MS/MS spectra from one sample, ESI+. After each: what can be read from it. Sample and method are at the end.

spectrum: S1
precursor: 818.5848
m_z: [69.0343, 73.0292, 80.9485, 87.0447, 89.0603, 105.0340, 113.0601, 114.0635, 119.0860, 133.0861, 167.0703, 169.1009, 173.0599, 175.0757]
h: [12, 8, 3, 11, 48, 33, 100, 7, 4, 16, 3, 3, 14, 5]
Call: Low-mass fragments fit 113.0601 C6H9O2+, 89.0603 C4H9O2+, 87.0447 C4H7O2+, 73.0292 C3H5O2+, 69.0343 C4H5O+. Possible markers: 89.0603 (polyethylene glycol unit). tR 19.9 min.

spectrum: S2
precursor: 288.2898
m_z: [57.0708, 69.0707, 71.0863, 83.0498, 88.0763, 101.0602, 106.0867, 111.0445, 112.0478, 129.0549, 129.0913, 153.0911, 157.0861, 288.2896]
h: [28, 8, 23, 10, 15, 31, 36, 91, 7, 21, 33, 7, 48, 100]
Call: Low-mass fragments fit 106.0867 C4H12NO2+, 88.0763 C4H10NO+, 83.0498 C5H7O+, 71.0863 C5H11+, 69.0707 C5H9+. tR 19.8 min.

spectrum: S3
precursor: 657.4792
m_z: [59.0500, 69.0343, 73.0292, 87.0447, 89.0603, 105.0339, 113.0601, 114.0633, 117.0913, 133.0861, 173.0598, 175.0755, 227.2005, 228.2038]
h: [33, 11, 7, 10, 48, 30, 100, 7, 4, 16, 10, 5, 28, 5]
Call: Low-mass fragments fit 113.0601 C6H9O2+, 89.0603 C4H9O2+, 87.0447 C4H7O2+, 73.0292 C3H5O2+, 69.0343 C4H5O+, 59.0500 C3H7O+. Possible markers: 89.0603 (polyethylene glycol unit). tR 19.8 min.

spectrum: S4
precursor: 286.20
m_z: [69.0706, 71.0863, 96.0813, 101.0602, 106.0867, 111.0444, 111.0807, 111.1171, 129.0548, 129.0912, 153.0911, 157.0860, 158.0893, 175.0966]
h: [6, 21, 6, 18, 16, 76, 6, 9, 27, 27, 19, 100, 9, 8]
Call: Low-mass fragments fit 129.0912 C7H13O2+, 129.0548 C6H9O3+, 111.1171 C8H15+, 111.0807 C7H11O+, 111.0444 C6H7O2+, 106.0867 C4H12NO2+, 101.0602 C5H9O2+, 96.0813 C6H10N+, 71.0863 C5H11+, 69.0706 C5H9+. tR 19.9 min.

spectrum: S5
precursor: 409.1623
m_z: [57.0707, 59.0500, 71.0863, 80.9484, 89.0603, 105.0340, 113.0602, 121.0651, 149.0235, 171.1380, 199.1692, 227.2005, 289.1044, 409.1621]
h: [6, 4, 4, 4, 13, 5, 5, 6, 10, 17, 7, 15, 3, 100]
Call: Low-mass fragments fit 121.0651 C8H9O+, 113.0602 C6H9O2+, 89.0603 C4H9O2+, 71.0863 C5H11+, 59.0500 C3H7O+. Possible markers: 89.0603 (polyethylene glycol unit). tR 19.8 min.

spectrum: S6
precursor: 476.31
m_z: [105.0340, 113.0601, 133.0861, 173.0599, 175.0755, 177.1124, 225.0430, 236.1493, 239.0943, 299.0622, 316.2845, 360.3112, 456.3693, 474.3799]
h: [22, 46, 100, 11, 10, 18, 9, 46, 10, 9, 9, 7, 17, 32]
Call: Low-mass fragments fit 113.0601 C6H9O2+. tR 19.8 min.

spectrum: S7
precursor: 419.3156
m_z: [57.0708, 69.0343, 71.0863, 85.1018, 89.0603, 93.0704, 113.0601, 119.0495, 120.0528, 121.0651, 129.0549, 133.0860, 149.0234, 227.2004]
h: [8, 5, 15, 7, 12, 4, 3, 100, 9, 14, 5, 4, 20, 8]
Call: Low-mass fragments fit 121.0651 C8H9O+, 89.0603 C4H9O2+, 85.1018 C6H13+, 71.0863 C5H11+, 69.0343 C4H5O+. tR 19.9 min.

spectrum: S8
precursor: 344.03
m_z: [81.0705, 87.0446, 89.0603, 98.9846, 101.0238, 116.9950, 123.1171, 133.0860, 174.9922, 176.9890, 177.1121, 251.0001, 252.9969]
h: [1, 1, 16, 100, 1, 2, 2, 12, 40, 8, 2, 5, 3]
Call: Low-mass fragments fit 89.0603 C4H9O2+. Possible markers: 89.0603 (polyethylene glycol unit). tR 19.9 min.

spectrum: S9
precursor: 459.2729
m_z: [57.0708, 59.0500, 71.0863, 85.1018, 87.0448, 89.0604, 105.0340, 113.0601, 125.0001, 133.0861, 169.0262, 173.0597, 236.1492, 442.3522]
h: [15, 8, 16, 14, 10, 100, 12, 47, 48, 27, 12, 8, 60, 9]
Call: Low-mass fragments fit 113.0601 C6H9O2+, 89.0604 C4H9O2+, 87.0448 C4H7O2+, 85.1018 C6H13+, 71.0863 C5H11+. Possible markers: 89.0604 (polyethylene glycol unit). tR 19.9 min.

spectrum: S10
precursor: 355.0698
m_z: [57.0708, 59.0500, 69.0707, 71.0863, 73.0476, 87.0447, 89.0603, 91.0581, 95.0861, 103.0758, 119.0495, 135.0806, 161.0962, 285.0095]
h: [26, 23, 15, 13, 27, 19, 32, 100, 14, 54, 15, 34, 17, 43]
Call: Low-mass fragments fit 103.0758 C5H11O2+, 95.0861 C7H11+, 89.0603 C4H9O2+, 87.0447 C4H7O2+, 71.0863 C5H11+, 69.0707 C5H9+, 59.0500 C3H7O+. Possible markers: 89.0603 (polyethylene glycol unit). tR 19.9 min.

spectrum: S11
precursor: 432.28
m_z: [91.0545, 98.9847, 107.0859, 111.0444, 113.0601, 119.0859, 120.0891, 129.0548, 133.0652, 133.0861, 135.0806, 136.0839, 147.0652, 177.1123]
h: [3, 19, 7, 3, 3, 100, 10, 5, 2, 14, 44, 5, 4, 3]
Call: Low-mass fragments fit 129.0548 C6H9O3+, 119.0859 C9H11+, 107.0859 C8H11+. tR 19.8 min.

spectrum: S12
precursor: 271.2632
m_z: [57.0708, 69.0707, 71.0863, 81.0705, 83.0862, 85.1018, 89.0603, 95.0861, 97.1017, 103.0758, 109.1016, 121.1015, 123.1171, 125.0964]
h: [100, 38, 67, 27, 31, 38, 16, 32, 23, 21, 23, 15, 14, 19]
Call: Low-mass fragments fit 103.0758 C5H11O2+, 97.1017 C7H13+, 89.0603 C4H9O2+, 85.1018 C6H13+, 83.0862 C6H11+, 71.0863 C5H11+, 69.0707 C5H9+. Possible markers: 89.0603 (polyethylene glycol unit). tR 19.8 min.

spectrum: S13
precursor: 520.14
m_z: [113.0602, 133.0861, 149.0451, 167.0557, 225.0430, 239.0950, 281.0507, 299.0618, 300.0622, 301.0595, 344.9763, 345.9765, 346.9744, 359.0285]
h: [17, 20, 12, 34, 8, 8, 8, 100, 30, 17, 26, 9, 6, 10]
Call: Reads as siloxane background ion. tR 19.8 min.

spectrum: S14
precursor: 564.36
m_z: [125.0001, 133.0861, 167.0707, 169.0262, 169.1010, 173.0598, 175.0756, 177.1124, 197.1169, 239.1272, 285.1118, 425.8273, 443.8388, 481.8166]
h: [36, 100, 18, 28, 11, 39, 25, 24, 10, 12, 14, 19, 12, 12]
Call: No annotation. tR 19.9 min.

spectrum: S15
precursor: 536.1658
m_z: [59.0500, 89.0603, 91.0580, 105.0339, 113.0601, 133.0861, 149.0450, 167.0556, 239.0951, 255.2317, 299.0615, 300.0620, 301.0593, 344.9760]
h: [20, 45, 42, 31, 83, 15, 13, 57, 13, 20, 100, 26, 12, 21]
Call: Low-mass fragments fit 149.0450 C5H9O5+, 113.0601 C6H9O2+, 89.0603 C4H9O2+, 59.0500 C3H7O+. Possible markers: 89.0603 (polyethylene glycol unit). tR 19.8 min.

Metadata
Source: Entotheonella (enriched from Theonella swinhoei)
Instrument: Q Exactive
Study: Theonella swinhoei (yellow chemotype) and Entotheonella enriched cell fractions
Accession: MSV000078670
